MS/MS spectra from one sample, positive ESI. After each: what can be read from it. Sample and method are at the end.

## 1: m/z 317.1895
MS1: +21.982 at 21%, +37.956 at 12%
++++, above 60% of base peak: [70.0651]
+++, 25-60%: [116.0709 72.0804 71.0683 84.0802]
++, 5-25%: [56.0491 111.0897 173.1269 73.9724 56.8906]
C14H26N3O5+; most likely C14H25N3O5 as [M+H]+. No structure assigned. What was isolated is the M+1 isotope of that ion. It comes off at 6.5 min. Energy setting: 50.

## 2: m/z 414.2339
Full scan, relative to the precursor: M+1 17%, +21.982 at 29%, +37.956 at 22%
++++, above 60% of base peak: [70.0650 [C4H8N+]]
+++, 25-60%: [127.0861 [C6H11N2O+] 72.0806 [C4H10N+]]
++, 5-25%: [187.1071 [C8H15N2O3+] 155.0813 [C7H11N2O2+] 143.1181 [C7H15N2O+] 244.1296 [C10H18N3O4+ (loss of C8H14N2O2)]]
+, below 5%: [99.9618 51.9492]
Tentatively CC(N)C(=O)NC(C(=O)NCC(=O)N1CCCC1C(=O)NC(C)C(=O)O)C(C)C or a related isomer (C18H31N5O6, [M+H]+). Likely class: Polypeptides. It comes off at 6.4 min. Energy setting: 50.
Ranked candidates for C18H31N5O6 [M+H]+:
CC(N)C(=O)NC(C(=O)NCC(=O)N1CCCC1C(=O)NC(C)C(=O)O)C(C)C 0.39
CC(NC(=O)C1CCCN1C(=O)CNC(=O)C(C)NC(=O)C(N)C(C)C)C(=O)O (in silico) 0.03
something else 0.58

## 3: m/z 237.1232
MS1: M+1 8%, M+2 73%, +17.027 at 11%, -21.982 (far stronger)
++++, above 60% of base peak: [120.0806 [C8H10N+ (loss of C4H7NO3)]]
+++, 25-60%: [166.0863 [C9H12NO2+ (loss of C3H5NO)]]
++, 5-25%: [110.0711 146.0605 [C9H8NO+ (loss of C3H9NO2)] 50.8956]
Best ion formula, uncertain: C12H17N2O3+. Likely class: Carboxylic acids and derivatives. It comes off at 6.5 min. Energy setting: 50.

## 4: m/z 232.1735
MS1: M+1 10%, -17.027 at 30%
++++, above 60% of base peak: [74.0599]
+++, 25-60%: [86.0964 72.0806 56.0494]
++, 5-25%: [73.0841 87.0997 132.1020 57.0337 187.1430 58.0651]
Tentatively H-Ile-Val-OH, CCC(C)C(N)C(=O)NC(C(=O)O)C(C)C or a related isomer (C11H22N2O3, [M+H]+). What was isolated is the M+1 isotope of that ion. It comes off at 6.5 min. Energy setting: 50.

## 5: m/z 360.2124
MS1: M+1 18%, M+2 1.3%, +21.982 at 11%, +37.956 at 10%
++++, above 60% of base peak: [86.0963 [C5H12N+]]
+++, 25-60%: [72.0806 [C4H10N+]]
++, 5-25%: [84.0442 [C4H6NO+] 215.1387 [C10H19N2O3+ (loss of C6H11NO3)] 69.0696 [C5H9+] 197.1277 [C10H17N2O2+ (loss of C6H13NO4)] 102.0548 [C4H8NO2+] 185.1646 [C10H21N2O+ (loss of C6H9NO5)] 118.0863 [C5H12NO2+] 55.0542 [C4H7+]]
Tentatively Ile-Val-Glu, CCC(C)C(N)C(=O)NC(C(=O)NC(CCC(=O)O)C(=O)O)C(C)C or a related isomer (C16H29N3O6, [M+H]+). Likely class: Polypeptides. It comes off at 6.5 min. Energy setting: 50.
Ranked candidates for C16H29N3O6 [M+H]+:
Ile-Val-Glu, CCC(C)C(N)C(=O)NC(C(=O)NC(CCC(=O)O)C(=O)O)C(C)C 0.41
Leu-Val-Glu, CC(C)CC(N)C(=O)NC(C(=O)NC(CCC(=O)O)C(=O)O)C(C)C 0.06
Val-Ile-Glu, CCC(C)C(NC(=O)C(N)C(C)C)C(=O)NC(CCC(=O)O)C(=O)O 0.04
something else 0.49

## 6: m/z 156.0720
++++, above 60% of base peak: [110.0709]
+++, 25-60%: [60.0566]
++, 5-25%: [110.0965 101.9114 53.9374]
Small ions: 110.0965 C7H12N+. It comes off at 6.5 min. Energy setting: 50.

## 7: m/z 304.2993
++++, above 60% of base peak: [91.0541 [C7H7+]]
+++, 25-60%: [58.0651 [C3H8N+] 304.2999 [C21H38N+ (precursor)]]
++, 5-25%: [86.0964 [C5H12N+] 187.1442 212.2367 [C14H30N+ (loss of C7H8)] 74.0600 101.0713 84.0806 [C5H10N+] 72.0806 [C4H10N+]]
Likely Benzododecinium, CCCCCCCCCCCC[N+](C)(C)Cc1ccccc1 or a close isomer (C21H38N, [M]+). Likely class: Benzene and substituted derivatives. The spectrum may be mixed. It comes off at 6.4 min. Energy setting: 50.
Ranked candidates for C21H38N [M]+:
Benzododecinium, CCCCCCCCCCCC[N+](C)(C)Cc1ccccc1 0.71
something else 0.29

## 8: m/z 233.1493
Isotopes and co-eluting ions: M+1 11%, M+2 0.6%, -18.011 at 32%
++++, above 60% of base peak: [74.0599 [C3H8NO+ (loss of C7H13NO3)]]
+++, 25-60%: [86.0962 [C5H12N+ (loss of C5H9NO4)]]
++, 5-25%: [56.0493 [C3H6N+ (loss of C7H15NO4)] 132.1014 [C6H14NO2+ (loss of C4H7NO2)] 187.1442 [C9H19N2O2+ (loss of CH2O2)]]
+, below 5%: [57.0333 [C3H5O+ (loss of C7H16N2O3)] 58.0650 [C3H8N+ (loss of C7H13NO4)] 84.0444 101.0707]
C10H21N2O4+; most likely C10H20N2O4 as [M+H]+. No structure assigned. Likely class: Carboxylic acids and derivatives. It comes off at 6.5 min. Energy setting: 50.
Ranked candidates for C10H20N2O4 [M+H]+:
Threonylleucine, CC(C)CC(NC(=O)C(N)C(C)O)C(=O)O 0.30
Thr-Ile, CCC(C)C(NC(=O)C(N)C(C)O)C(=O)O 0.10
something else 0.60

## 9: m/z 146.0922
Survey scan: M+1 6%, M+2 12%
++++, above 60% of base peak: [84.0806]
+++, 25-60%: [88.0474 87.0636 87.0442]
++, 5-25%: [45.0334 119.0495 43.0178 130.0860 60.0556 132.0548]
C5H12N3O2+; most likely C5H11N3O2 as [M+H]+. No structure assigned. It comes off at 6.5 min. Energy setting: 50.

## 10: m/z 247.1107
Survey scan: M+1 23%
++++, above 60% of base peak: [70.0650 [C4H8N+ (loss of C6H11NO3S)]]
+, below 5%: [116.0705 [C5H10NO2+ (loss of C5H9NOS)] 130.0651 61.0103 56.0494]
Likely Methionylproline, CSCCC(N)C(=O)N1CCCC1C(=O)O or a close isomer (C10H18N2O3S, [M+H]+). Likely class: Carboxylic acids and derivatives. It comes off at 6.5 min. Energy setting: 50.
Ranked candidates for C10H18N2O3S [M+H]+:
Methionylproline, CSCCC(N)C(=O)N1CCCC1C(=O)O 0.72
Prolyl-Methionine, CSCCC(NC(=O)C1CCCN1)C(=O)O 0.04
something else 0.24

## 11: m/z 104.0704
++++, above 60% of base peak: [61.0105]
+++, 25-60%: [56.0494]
C4H10NO2+; most likely C4H9NO2 as [M+H]+. No structure assigned. Some main peaks are unassigned, so the spectrum may be mixed. The spectrum may be mixed. It comes off at 6.4 min. Energy setting: 50.

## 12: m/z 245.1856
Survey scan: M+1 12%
++++, above 60% of base peak: [86.0963 [C5H12N+ (loss of C7H13NO3)]]
+++, 25-60%: [70.0649 [C4H8N+ (loss of C8H17NO3)]]
++, 5-25%: [69.0699 [C5H9+ (loss of C7H16N2O3)]]
+, below 5%: [116.0708 120.0810 86.0602 181.0977 56.0499]
Tentatively H-Leu-Ile-OH, CCC(C)C(NC(=O)C(N)CC(C)C)C(=O)O or a related isomer (C12H24N2O3, [M+H]+). It comes off at 6.4 min. Energy setting: 50.

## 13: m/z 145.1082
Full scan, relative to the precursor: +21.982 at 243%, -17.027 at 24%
++++, above 60% of base peak: [86.0600 [C4H8NO+ from *CCCC(N)=O]]
+++, 25-60%: [87.0440 60.0555]
++, 5-25%: [43.0179 [C2H3O+ (loss of C3H10N4)] 128.0818 [C5H10N3O+ (loss of NH3)] 145.1079 [C5H13N4O+ (precursor)] 99.1005 44.0130 [CH2NO+ (loss of C4H11N3)] 90.0196]
[M+H]+ of C5H12N4O, probably 4-guanidinobutanamide, NC(=O)CCCN=C(N)N. It comes off at 6.5 min. Energy setting: 50.
Ranked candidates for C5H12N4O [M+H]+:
4-guanidinobutanamide, NC(=O)CCCN=C(N)N 0.78
something else 0.22

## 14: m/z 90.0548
++++, above 60% of base peak: [44.0494 [C2H6N+ (loss of CH2O2)]]
+, below 5%: [76.9039 72.0807 50.0212]
C3H8NO2+; most likely C3H7NO2 as [M+H]+. No structure assigned. It comes off at 6.5 min. Energy setting: 50.
Ranked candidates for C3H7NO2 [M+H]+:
Sarcosine, CNCC(=O)O 0.37
something else 0.63

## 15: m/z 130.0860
++++, above 60% of base peak: [84.0442 [C4H6NO+ (loss of C2H6O)] 84.0806 [C5H10N+ (loss of CH2O2)]]
++, 5-25%: [130.0861 [C6H12NO2+ (precursor)] 56.0495 [C3H6N+ (loss of C3H6O2)]]
+, below 5%: [74.0238 70.0648]
[M+H]+ of C6H11NO2; best candidate, uncertain: Pipecolic acid, O=C(O)C1CCCCN1. The spectrum may be mixed. It comes off at 6.4 min. Energy setting: 50.
Ranked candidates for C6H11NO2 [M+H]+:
Pipecolic acid, O=C(O)C1CCCCN1 0.70
something else 0.30

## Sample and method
Organism: Escherichia coli
Mass spectrometer: Thermo Orbitrap Exploris 240
Time: 0 h
Strain: clinical isolate
Material: culture supernatant
Dose: 4x MIC
Study: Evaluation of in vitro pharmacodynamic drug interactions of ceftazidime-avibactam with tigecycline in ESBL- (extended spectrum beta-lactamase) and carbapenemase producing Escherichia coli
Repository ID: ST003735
